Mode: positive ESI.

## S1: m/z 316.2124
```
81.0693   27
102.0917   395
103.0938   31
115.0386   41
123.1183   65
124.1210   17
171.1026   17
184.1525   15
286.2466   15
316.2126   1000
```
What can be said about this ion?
Ion C16H30NO5+, likely [M+H]+ of C16H29NO5; structure open. A better scan would help confirm this. Confidence 0.74. tR 2.5 min.
Possible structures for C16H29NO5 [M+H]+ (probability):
- COC(=O)CCC(=O)OCCN1C(C)(C)CC(O)CC1(C)C, p=16%
- something else, p=84%
Annotated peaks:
- m/z 316.2126 C16H30NO5+ (precursor)
- m/z 171.1026 C9H15O3+
- m/z 115.0386 C5H7O3+
- m/z 102.0917 C5H12NO+
- m/z 81.0693 C6H9+

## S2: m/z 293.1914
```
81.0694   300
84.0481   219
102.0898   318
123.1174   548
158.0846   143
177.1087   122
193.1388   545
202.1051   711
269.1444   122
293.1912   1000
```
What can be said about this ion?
Fragments with one fitting formula: 123.1174 C9H15+, 81.0694 C6H9+. No formula scored well. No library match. tR 2.5 min.

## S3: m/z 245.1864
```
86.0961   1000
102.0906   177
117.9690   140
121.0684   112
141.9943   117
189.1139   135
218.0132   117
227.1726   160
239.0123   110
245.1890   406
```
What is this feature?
Ion C12H25N2O3+, likely [M+H]+ of C12H24N2O3; structure open. Likely class: Carboxylic acids and derivatives. Confidence 0.90. tR 2.5 min.
Possible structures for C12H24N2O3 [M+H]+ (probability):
- Leucylleucine, CC(C)CC(N)C(=O)NC(CC(C)C)C(=O)O, p=9%
- H-Leu-Ile-OH, CCC(C)C(NC(=O)C(N)CC(C)C)C(=O)O, p=4%
- something else, p=87%
Annotated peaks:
- m/z 245.1890 C12H25N2O3+ (precursor)
- m/z 102.0906 C5H12NO+
- m/z 86.0961 C5H12N+

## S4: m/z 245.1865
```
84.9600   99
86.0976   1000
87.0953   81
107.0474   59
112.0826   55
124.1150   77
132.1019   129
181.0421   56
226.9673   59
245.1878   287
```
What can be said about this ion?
Ion C12H25N2O3+, likely [M+H]+ of C12H24N2O3; structure open. tR 2.6 min.

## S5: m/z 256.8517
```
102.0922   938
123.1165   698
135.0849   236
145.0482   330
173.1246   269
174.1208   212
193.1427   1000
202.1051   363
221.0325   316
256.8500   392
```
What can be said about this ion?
No formula scored well. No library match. tR 2.6 min.

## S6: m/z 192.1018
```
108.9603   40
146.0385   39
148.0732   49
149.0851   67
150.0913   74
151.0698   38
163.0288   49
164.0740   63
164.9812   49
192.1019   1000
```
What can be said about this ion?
Best ion formula, uncertain: C11H14NO2+. tR 2.7 min.

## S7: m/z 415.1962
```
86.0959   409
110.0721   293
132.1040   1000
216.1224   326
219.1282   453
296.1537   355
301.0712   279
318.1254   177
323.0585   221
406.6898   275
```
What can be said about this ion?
Fragments with one fitting formula: 86.0959 C5H12N+. Often a marker: 86.0959 (leucine or isoleucine immonium); isomers are possible. No formula scored well. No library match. tR 2.8 min.

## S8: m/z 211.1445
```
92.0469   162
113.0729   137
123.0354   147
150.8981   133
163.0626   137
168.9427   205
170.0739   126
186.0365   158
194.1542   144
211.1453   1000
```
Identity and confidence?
Best ion formula, uncertain: C11H19N2O2+. A better scan would help confirm this. Much of the strong signal is not assigned to this ion. tR 2.8 min.

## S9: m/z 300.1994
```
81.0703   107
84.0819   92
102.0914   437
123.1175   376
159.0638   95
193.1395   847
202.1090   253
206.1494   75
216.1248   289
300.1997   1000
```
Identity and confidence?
Fragments with one fitting formula: 123.1175 C9H15+, 102.0914 C5H12NO+, 81.0703 C6H9+. No formula scored well. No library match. tR 2.9 min.

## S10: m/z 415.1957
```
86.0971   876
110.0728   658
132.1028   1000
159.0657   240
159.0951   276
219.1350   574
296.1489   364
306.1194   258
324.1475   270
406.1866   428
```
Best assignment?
Fragments with one fitting formula: 132.1028 C6H14NO2+, 86.0971 C5H12N+. Often a marker: 86.0971 (leucine or isoleucine immonium); isomers are possible. No formula scored well. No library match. tR 2.9 min.

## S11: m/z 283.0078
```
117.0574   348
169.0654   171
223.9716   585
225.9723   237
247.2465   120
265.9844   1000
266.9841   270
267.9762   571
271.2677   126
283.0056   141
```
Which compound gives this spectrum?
Best ion formula, uncertain: C11H12BrN2O2+. tR 2.9 min.

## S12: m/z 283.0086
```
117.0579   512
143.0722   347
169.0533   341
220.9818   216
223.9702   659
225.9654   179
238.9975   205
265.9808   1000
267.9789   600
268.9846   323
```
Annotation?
Best ion formula, uncertain: C11H12BrN2O2+. Confidence 0.83. tR 2.9 min.
Possible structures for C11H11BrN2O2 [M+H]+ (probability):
- 5-Bromo-tryptophan, NC(Cc1c[nH]c2ccc(Br)cc12)C(=O)O, p=38%
- 2-amino-3-(6-bromo-1H-indol-3-yl)propanoic acid, NC(Cc1c[nH]c2cc(Br)ccc12)C(=O)O, p=16%
- something else, p=46%
Annotated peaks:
- m/z 265.9808 C11H9BrNO2+ (loss of NH3)
- m/z 223.9702 C9H7BrNO+ (loss of C2H5NO)
- m/z 169.0533 C11H7NO+•
- m/z 143.0722 C10H9N+•
- m/z 117.0579 C8H7N+•

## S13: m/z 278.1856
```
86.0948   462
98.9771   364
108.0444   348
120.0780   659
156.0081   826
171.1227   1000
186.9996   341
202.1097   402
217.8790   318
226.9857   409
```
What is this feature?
No formula scored well. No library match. tR 3.0 min.

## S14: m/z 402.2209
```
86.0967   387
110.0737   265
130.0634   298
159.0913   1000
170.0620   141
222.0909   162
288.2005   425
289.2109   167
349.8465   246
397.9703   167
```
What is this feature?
Best ion formula, uncertain: C22H32N3O2S+. tR 3.0 min.

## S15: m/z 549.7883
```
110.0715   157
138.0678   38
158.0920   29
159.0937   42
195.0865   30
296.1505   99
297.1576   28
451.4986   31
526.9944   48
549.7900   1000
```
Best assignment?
Fragments with one fitting formula: 158.0920 C6H12N3O2+, 110.0715 C5H8N3+. Often a marker: 110.0715 (histidine immonium); isomers are possible. No formula scored well. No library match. tR 3.0 min.

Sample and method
Sample origin: Homo sapiens
Instrument: maXis 4G
Preparation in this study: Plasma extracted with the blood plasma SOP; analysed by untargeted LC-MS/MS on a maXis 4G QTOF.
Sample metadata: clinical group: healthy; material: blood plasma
Project: Nobel twin study blood plasma
